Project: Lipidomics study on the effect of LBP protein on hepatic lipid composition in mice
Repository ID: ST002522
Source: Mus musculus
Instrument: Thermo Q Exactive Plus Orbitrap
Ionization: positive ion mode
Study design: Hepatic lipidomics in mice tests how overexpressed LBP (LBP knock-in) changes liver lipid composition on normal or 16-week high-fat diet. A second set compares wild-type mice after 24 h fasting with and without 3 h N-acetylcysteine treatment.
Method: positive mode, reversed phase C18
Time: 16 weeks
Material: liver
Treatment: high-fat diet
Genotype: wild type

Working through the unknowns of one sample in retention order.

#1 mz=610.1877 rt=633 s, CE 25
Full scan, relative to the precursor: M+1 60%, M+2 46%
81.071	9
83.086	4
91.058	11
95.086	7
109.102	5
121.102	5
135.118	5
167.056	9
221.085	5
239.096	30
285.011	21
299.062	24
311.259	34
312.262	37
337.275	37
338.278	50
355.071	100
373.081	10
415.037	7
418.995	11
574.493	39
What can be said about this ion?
Likely siloxane background ion. This scan alone may not settle the call. (p = 0.93)

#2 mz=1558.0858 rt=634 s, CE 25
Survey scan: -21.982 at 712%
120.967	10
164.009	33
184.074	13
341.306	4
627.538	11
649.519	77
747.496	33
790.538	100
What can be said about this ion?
Tentative composition C86H156N2NaO16P2+. This ion alone may not settle the call. Some main peaks are unassigned, so the spectrum may be mixed.

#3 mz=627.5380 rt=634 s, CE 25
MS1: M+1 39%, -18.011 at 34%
79.055	11	C6H7+
81.071	23	C6H9+
83.086	10	C6H11+
85.102	14	C6H13+
91.055	20	C7H7+
93.071	12	C7H9+
95.086	31	C7H11+
97.102	12	C7H13+
105.071	14	C8H9+
107.086	7	C8H11+
109.102	16	C8H13+
111.118	6	C8H15+
117.071	7	C9H9+
119.086	20	C9H11+
121.102	7	C9H13+
123.118	9	C9H15+
131.086	7	C10H11+
133.102	14	C10H13+
137.133	5	C10H17+
145.102	4	C11H13+
147.117	7	C11H15+
157.102	4	C12H13+
203.180	17	C15H23+
267.269	6
269.227	4
341.306	100
395.317	7
627.536	65	C41H71O4+ (precursor)
What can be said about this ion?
The ion is C41H71O4+. Class: Glycerolipids. (p = 0.96)

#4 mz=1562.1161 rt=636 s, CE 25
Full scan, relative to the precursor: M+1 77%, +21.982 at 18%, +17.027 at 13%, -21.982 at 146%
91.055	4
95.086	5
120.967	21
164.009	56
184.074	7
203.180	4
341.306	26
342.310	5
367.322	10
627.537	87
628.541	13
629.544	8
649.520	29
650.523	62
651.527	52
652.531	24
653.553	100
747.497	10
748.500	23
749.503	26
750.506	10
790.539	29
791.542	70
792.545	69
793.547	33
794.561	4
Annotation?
Tentative composition C86H160N2NaO16P2+. This ion alone may not settle the call. Some main peaks are unassigned, so the spectrum may be mixed.

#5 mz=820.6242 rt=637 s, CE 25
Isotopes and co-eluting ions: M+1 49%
86.097	5	C5H12N+
184.074	100	C5H15NO4P+
820.624	5	C48H87NO7P+ (precursor)
Which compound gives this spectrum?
Likely formula C48H86NO7P ([M+H]+, ion C48H87NO7P+). Class: Glycerophospholipids. (p = 0.88)

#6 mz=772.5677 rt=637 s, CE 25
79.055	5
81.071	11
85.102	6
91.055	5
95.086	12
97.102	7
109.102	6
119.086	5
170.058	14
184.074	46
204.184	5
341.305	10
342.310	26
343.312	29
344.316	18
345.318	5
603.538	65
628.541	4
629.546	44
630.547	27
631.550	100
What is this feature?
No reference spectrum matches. Formula: undetermined. Losses from the precursor: C2H8NO4P to 631.550. Fragments with one fitting formula: 119.086 C9H11+, 109.102 C8H13+, 97.102 C7H13+, 95.086 C7H11+, 85.102 C6H13+, 81.071 C6H9+.

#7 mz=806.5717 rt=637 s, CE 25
86.097	5	C5H12N+
179.983	38
184.074	100	C5H15NO4P+
343.195	48	C24H25NO+•
477.230	12	C25H36NO6P+•
479.190	7
665.568	9	C41H78O4P+ (loss of C5H3NO4)
763.466	45
Annotation?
Likely formula C46H80NO8P ([M+H]+, ion C46H81NO8P+). Class: Glycerophospholipids. (p = 0.77) The spectrum may be mixed.

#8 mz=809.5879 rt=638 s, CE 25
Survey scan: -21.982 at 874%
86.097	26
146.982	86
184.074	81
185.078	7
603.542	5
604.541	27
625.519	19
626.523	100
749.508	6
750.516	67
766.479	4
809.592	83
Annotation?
A weak lead: PC 36:2, C44H84NO8P, [M+Na]+. What was isolated is the M+1 isotope of that ion. (p = 0.67)

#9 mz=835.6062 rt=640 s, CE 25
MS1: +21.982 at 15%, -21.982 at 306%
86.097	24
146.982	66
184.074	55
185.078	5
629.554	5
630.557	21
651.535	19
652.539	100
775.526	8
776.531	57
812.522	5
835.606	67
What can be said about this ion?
Probably PC 40:6, C48H84NO8P, as [M+H]+. What was isolated is the M+1 isotope of that ion. (p = 0.88)

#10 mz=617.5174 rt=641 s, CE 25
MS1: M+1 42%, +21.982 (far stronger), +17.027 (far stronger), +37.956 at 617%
81.071	7	C6H9+
83.086	3	C6H11+
93.071	2	C7H9+
95.086	9	C7H11+
97.102	4	C7H13+
107.086	2	C8H11+
109.102	5	C8H13+
121.102	4	C9H13+
123.118	4	C9H15+
135.118	4	C10H15+
137.133	2	C10H17+
147.117	2	C11H15+
149.133	3	C11H17+
161.134	2	C12H17+
163.149	2	C12H19+
175.149	2	C13H19+
243.212	2
261.223	6	C18H29O+
289.254	3	C20H33O+
311.259	2
325.277	2	C20H37O3+
335.259	6
337.273	4
339.291	9
525.469	9
543.481	6	C36H63O3+ (loss of C3H6O2)
599.506	20
617.517	100	C39H69O5+ (precursor)
Identity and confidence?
Tentative composition C39H69O5+. (p = 0.70)

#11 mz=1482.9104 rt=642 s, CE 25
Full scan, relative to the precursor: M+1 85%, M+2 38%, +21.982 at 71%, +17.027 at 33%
126.056	12	C6H8NO2+
138.056	9	C7H8NO2+
144.066	9	C6H10NO3+
168.066	5	C8H10NO3+
186.077	36	C8H12NO4+
204.088	100	C8H14NO5+
264.270	42
282.280	5	C18H36NO+
290.088	11
308.098	5
366.141	12
612.608	8
630.622	28
792.674	8
1174.794	5	C62H112NO19+
Identity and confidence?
Likely formula C73H131N3O27 ([M+H]+, ion C73H132N3O27+). (p = 0.75).
Possible structures for C73H131N3O27 [M+H]+ (probability): CCCCCCCCC=CCCCCCCCCCCCCCC(=O)NC(COC1OC(CO)C(OC2OC(CO)C(OC3OC(CO)C(O)C(O)C3NC(C)=O)C(OC3(C(=O)O)CC(O)C(NC(=O)CO)C(C(O)C(O)CO)O3)C2O)C(O)C1O)C(O)C=CCCCCCCCCCCCCC 0.10; none of these 0.90

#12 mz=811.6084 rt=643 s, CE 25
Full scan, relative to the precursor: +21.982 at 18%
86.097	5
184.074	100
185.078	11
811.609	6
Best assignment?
[M+H]+ of PC 38:4, C46H84NO8P. What was isolated is the M+1 isotope of that ion. (p = 0.93)

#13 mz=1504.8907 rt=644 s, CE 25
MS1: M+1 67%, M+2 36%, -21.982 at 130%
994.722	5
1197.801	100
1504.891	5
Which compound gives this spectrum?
Likely formula C73H131N3O27 ([M+Na]+, ion C73H131N3NaO27+). This ion alone may not settle the call. (p = 0.70)

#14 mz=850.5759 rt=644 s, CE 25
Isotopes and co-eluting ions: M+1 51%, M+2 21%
86.097	26	C5H12N+
162.956	75	C2H5KO4P+
629.553	7	C41H73O4+
667.508	10
791.502	100
850.576	60	C46H86KNO8P+ (precursor)
Identity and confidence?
The ion is C46H86KNO8P+. Class: Glycerophospholipids. This ion alone may not settle the call. (p = 0.94)

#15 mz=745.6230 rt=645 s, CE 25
81.071	5	C6H9+
95.086	6	C7H11+
184.074	33	C5H15NO4P+
603.537	6
604.540	100
Which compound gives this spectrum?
Tentative composition C42H86N2O6P+. (p = 0.66) The spectrum may be mixed.

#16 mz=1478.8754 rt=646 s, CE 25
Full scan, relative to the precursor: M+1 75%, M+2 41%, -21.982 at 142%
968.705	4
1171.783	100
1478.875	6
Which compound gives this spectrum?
Likely formula C71H129N3O27 ([M+Na]+, ion C71H129N3NaO27+). (p = 0.83).
Possible structures for C71H129N3O27 [M+Na]+ (probability): CCCCCCCCCCCCCC=CC(O)C(COC1OC(CO)C(OC2OC(CO)C(OC3OC(CO)C(O)C(O)C3NC(C)=O)C(OC3(C(=O)O)CC(O)C(NC(=O)CO)C(C(O)C(O)CO)O3)C2O)C(O)C1O)NC(=O)CCCCCCCCCCCCCCCCCCCCC 0.46; none of these 0.54

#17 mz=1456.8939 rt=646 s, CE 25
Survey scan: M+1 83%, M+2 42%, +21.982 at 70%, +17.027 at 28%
126.056	13	C6H8NO2+
138.056	9	C7H8NO2+
144.066	10	C6H10NO3+
168.066	6	C8H10NO3+
186.077	37	C8H12NO4+
204.087	100	C8H14NO5+
264.269	42
282.280	5
290.088	12
308.099	5
366.141	12	C24H18N2O2+•
586.594	7
604.605	27
766.659	8
What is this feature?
Likely formula C71H129N3O27 ([M+H]+, ion C71H130N3O27+). Class: Sphingolipids. (p = 0.88).
Possible structures for C71H129N3O27 [M+H]+ (probability): CCCCCCCCCCCCCC=CC(O)C(COC1OC(CO)C(OC2OC(CO)C(OC3OC(CO)C(O)C(O)C3NC(C)=O)C(OC3(C(=O)O)CC(O)C(NC(=O)CO)C(C(O)C(O)CO)O3)C2O)C(O)C1O)NC(=O)CCCCCCCCCCCCCCCCCCCCC 0.46; none of these 0.54

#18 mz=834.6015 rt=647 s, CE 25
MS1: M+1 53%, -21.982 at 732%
86.097	19	C5H12N+
146.982	55	C2H5NaO4P+
184.074	15
629.553	22
651.535	100
775.528	55
834.601	62	C46H86NNaO8P+ (precursor)
What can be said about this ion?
Tentative composition C46H86NNaO8P+. Class: Glycerophospholipids. (p = 0.59)

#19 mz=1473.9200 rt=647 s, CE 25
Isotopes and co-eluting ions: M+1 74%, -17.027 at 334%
126.056	10	C6H8NO2+
138.056	8	C7H8NO2+
144.066	8	C6H10NO3+
168.067	5	C8H10NO3+
186.077	32	C8H12NO4+
204.088	100	C8H14NO5+
264.270	33
282.281	5
290.089	11
308.101	4	C11H18NO9+
366.141	12
586.596	6
604.607	28
766.658	8
1131.794	6
What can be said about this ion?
Tentative composition C71H133N4O27+. (p = 0.57)
